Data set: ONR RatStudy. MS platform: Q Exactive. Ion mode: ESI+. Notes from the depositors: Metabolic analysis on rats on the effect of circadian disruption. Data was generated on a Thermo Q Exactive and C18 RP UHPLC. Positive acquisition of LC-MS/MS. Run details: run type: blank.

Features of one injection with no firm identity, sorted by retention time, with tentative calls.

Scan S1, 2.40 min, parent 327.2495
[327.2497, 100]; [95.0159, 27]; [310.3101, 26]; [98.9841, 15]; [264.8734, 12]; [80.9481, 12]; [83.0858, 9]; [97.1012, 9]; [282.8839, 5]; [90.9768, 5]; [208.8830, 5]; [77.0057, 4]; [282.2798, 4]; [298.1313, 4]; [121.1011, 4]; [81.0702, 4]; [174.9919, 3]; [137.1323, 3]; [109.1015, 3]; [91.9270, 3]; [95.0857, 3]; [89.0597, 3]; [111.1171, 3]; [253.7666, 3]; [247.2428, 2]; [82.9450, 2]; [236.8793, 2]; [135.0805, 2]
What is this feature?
The ion is C17H36NaO4+. This ion alone may not settle the call.

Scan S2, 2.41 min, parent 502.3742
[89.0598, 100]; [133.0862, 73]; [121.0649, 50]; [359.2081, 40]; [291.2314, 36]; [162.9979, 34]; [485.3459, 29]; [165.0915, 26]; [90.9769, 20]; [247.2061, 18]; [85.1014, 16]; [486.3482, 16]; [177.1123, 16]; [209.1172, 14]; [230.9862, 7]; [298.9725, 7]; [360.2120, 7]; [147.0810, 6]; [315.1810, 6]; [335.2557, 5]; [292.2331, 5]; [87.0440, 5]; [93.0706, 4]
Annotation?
[M+NH4]+ of C27H48O7; a weak lead is CCCCCCCCCc1ccc(OCCOCCOCCOCCOCCOCCO)cc1 or something close to it. Class: Benzene and substituted derivatives. (p = 0.51).
Chance of each structure for C27H48O7 [M+NH4]+: 21% CCCCCCC(C)(C)c1ccc(OCCOCCOCCOCCOCCOCCO)cc1; 14% CCCCCCCCCc1ccc(OCCOCCOCCOCCOCCOCCO)cc1; 65% other
Peak assignments: m/z 85.1014 C6H13+; m/z 87.0440 C4H7O2+; m/z 93.0706 C7H9+; m/z 121.0649 C8H9O+; m/z 147.0810 C10H11O+; m/z 165.0915 C10H13O2+; m/z 209.1172 C12H17O3+; m/z 247.2061 C17H27O+; m/z 315.1810 C16H27O6+ (C11H25NO lost); m/z 359.2081 C18H31O7+ (C9H21N lost); m/z 485.3459 C27H49O7+ (NH3 lost)

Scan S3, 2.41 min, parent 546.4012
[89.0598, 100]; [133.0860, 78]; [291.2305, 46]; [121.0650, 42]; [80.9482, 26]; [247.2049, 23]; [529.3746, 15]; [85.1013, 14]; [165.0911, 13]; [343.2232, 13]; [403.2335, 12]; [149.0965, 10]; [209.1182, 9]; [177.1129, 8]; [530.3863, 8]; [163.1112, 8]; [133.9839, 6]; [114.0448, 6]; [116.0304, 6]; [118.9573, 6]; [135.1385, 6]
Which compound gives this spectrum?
[M+NH4]+ of C29H52O8; a weak lead is CCCCCCCCCc1ccc(OCCOCCOCCOCCOCCOCCOCCO)cc1 or something close to it. Class: Benzene and substituted derivatives. (p = 0.52).
Chance of each structure for C29H52O8 [M+NH4]+: 21% CCCCCCCCCc1ccc(OCCOCCOCCOCCOCCOCCOCCO)cc1; 18% CCCCCCC(C)(C)c1ccc(OCCOCCOCCOCCOCCOCCOCCO)cc1; 61% other
Peak assignments: m/z 85.1013 C6H13+; m/z 121.0650 C8H9O+; m/z 149.0965 C10H13O+; m/z 163.1112 C11H15O+; m/z 165.0911 C10H13O2+; m/z 209.1182 C12H17O3+; m/z 247.2049 C17H27O+; m/z 291.2305 C19H31O2+; m/z 403.2335 C20H35O8+ (C9H21N lost); m/z 529.3746 C29H53O8+ (NH3 lost)

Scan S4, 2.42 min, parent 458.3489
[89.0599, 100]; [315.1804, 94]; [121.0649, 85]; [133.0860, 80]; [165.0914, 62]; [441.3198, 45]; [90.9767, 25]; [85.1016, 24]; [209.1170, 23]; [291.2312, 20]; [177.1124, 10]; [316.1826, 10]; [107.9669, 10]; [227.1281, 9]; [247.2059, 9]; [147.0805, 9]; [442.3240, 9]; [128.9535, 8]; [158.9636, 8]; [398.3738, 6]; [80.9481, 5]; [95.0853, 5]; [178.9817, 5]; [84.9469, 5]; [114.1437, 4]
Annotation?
[M+NH4]+ of C25H44O6; a weak lead is CCCCCCCCCc1ccc(OCCOCCOCCOCCOCCO)cc1 or something close to it. Class: Benzene and substituted derivatives. (p = 0.51).
Chance of each structure for C25H44O6 [M+NH4]+: 28% CCCCCCC(C)(C)c1ccc(OCCOCCOCCOCCOCCO)cc1; 14% CCCCCCCCCc1ccc(OCCOCCOCCOCCOCCO)cc1; 58% other
Peak assignments: m/z 85.1016 C6H13+; m/z 95.0853 C7H11+; m/z 121.0649 C8H9O+; m/z 147.0805 C10H11O+; m/z 165.0914 C10H13O2+; m/z 209.1170 C12H17O3+; m/z 227.1281 C12H19O4+; m/z 247.2059 C17H27O+; m/z 315.1804 C16H27O6+ (C9H21N lost); m/z 441.3198 C25H45O6+ (NH3 lost)

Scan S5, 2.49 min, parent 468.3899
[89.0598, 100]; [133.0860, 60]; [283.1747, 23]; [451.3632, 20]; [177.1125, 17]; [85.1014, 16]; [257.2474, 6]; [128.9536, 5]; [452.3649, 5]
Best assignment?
C24H54NO7+; most likely C24H50O7 as [M+NH4]+. No structure assigned. Class: Organooxygen compounds. (p = 0.82).
Chance of each structure for C24H50O7 [M+NH4]+: 20% Hexaethylene glycol monododecyl ether, CCCCCCCCCCCCOCCOCCOCCOCCOCCOCCO; 5% CCCCCCCCCCC(C)OCCOCCOCCOCCOCCOCCO (in silico); 75% other
Peak assignments: m/z 85.1014 C6H13+; m/z 257.2474 C16H33O2+; m/z 283.1747 C12H27O7+ (C12H27N lost); m/z 451.3632 C24H51O7+ (NH3 lost)

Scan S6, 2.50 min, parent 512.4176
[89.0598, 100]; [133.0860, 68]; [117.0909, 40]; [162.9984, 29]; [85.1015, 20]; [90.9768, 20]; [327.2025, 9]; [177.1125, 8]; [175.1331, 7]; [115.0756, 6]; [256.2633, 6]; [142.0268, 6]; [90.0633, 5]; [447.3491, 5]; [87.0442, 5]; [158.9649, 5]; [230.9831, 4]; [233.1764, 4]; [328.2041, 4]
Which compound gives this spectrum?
Best ion formula, uncertain: C26H58NO8+. (p = 0.51).
Chance of each structure for C26H54O8 [M+NH4]+: 43% Dodecylheptaglycol, CCCCCCCCCCCCOCCOCCOCCOCCOCCOCCOCCO; 57% other
Peak assignments: m/z 85.1015 C6H13+; m/z 87.0442 C4H7O2+; m/z 89.0598 C4H9O2+; m/z 115.0756 C6H11O2+; m/z 117.0909 C6H13O2+; m/z 133.0860 C6H13O3+; m/z 175.1331 C9H19O3+; m/z 177.1125 C8H17O4+; m/z 233.1764 C12H25O4+; m/z 256.2633 C16H34NO+; m/z 327.2025 C14H31O8+ (C12H27N lost)

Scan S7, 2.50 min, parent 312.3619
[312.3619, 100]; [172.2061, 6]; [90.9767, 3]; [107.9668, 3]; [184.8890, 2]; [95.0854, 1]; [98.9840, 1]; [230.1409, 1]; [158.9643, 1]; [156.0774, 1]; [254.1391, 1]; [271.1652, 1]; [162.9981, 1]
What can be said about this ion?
Best ion formula, uncertain: C21H46N+. This scan alone may not settle the call.

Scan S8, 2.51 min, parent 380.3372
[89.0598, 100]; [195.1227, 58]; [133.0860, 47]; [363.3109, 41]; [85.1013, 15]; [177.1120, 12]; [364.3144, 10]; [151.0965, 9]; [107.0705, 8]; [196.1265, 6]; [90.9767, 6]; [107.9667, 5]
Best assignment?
Likely 3,6,9,12-Tetraoxatetracosan-1-ol, CCCCCCCCCCCCOCCOCCOCCOCCO or a close isomer (C20H42O5, [M+NH4]+). Class: Organooxygen compounds. (p = 0.82).
Chance of each structure for C20H42O5 [M+NH4]+: 34% 3,6,9,12-Tetraoxatetracosan-1-ol, CCCCCCCCCCCCOCCOCCOCCOCCO; 9% 2-[2-[2-(2-dodecan-2-yloxyethoxy)ethoxy]ethoxy]ethanol, CCCCCCCCCCC(C)OCCOCCOCCOCCO; 6% 2-[2-[2-(2-dodecan-3-yloxyethoxy)ethoxy]ethoxy]ethanol, CCCCCCCCCC(CC)OCCOCCOCCOCCO; 51% other
Peak assignments: m/z 85.1013 C6H13+; m/z 107.0705 C4H11O3+; m/z 151.0965 C6H15O4+; m/z 195.1227 C8H19O5+ (C12H27N lost); m/z 363.3109 C20H43O5+ (NH3 lost)

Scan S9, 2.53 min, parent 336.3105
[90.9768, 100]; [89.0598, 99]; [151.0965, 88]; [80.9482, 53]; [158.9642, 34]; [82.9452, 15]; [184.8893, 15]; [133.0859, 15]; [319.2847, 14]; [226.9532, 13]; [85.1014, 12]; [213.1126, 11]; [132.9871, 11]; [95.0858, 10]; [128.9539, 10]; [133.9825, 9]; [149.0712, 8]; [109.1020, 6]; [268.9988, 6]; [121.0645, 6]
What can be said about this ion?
The ion is C18H42NO4+. This scan alone may not settle the call.

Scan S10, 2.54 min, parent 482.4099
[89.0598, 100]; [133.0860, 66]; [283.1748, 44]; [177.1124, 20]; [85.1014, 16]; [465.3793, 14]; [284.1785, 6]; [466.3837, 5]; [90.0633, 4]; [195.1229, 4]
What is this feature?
[M+NH4]+ of C25H52O7; a weak lead is CCCCCCCCCCCCCOCCOCCOCCOCCOCCOCCO or something close to it. Class: Organooxygen compounds. (p = 0.51).
Chance of each structure for C25H52O7 [M+NH4]+: 30% CCCCCCCCCCCCCOCCOCCOCCOCCOCCOCCO; 70% other
Peak assignments: m/z 85.1014 C6H13+; m/z 195.1229 C8H19O5+; m/z 283.1748 C12H27O7+ (C13H29N lost); m/z 465.3793 C25H53O7+ (NH3 lost)

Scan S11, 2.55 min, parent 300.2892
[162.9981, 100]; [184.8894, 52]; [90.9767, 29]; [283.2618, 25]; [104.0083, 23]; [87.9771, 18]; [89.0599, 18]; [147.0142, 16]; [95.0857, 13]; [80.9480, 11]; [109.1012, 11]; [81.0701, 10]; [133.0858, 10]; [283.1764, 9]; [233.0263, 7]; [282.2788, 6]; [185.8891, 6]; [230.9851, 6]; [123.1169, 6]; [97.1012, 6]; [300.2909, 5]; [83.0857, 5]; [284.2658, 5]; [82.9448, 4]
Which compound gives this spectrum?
The ion is C18H38NO2+. Some main peaks are unassigned, so the spectrum may be mixed.

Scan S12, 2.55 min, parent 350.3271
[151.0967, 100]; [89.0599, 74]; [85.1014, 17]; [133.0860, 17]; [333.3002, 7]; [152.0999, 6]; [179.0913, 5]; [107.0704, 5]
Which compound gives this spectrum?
[M+NH4]+ of C19H40O4; a weak lead is 2-[2-(2-tridecoxyethoxy)ethoxy]ethanol, CCCCCCCCCCCCCOCCOCCOCCO or something close to it. Class: Organooxygen compounds. (p = 0.52).
Chance of each structure for C19H40O4 [M+NH4]+: 31% 2-[2-(2-tridecoxyethoxy)ethoxy]ethanol, CCCCCCCCCCCCCOCCOCCOCCO; 9% 2-[2-(2-tridecan-2-yloxyethoxy)ethoxy]ethanol, CCCCCCCCCCCC(C)OCCOCCOCCO; 60% other
Peak assignments: m/z 85.1014 C6H13+; m/z 107.0704 C4H11O3+; m/z 151.0967 C6H15O4+ (C13H29N lost); m/z 333.3002 C19H41O4+ (NH3 lost)

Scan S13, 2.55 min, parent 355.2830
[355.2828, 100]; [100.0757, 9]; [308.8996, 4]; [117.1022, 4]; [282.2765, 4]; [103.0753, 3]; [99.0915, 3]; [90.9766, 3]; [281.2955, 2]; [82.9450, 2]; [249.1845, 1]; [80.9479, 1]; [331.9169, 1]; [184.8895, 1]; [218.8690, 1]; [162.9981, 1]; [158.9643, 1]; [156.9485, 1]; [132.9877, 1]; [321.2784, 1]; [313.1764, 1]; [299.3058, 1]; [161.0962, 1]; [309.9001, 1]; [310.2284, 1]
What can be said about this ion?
The ion is C19H40NaO4+. This ion alone may not settle the call.

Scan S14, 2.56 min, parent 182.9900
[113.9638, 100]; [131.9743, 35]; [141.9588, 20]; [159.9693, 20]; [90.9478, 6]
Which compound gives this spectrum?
Likely inorganic or metal-containing ion. (p = 0.80)

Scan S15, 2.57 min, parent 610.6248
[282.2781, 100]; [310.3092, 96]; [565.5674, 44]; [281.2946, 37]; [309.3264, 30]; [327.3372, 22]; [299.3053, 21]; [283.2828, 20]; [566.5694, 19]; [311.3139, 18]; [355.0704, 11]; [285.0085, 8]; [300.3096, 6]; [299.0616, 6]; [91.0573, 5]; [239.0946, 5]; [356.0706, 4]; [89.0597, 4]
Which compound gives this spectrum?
Best ion formula, uncertain: C38H80N3O2+. This ion alone may not settle the call. (p = 0.78).
Peak assignments: m/z 281.2946 C18H37N2+; m/z 282.2781 C18H36NO+; m/z 299.3053 C18H39N2O+; m/z 309.3264 C20H41N2+; m/z 310.3092 C20H40NO+; m/z 327.3372 C20H43N2O+; m/z 565.5674 C36H73N2O2+ (C2H7N lost)
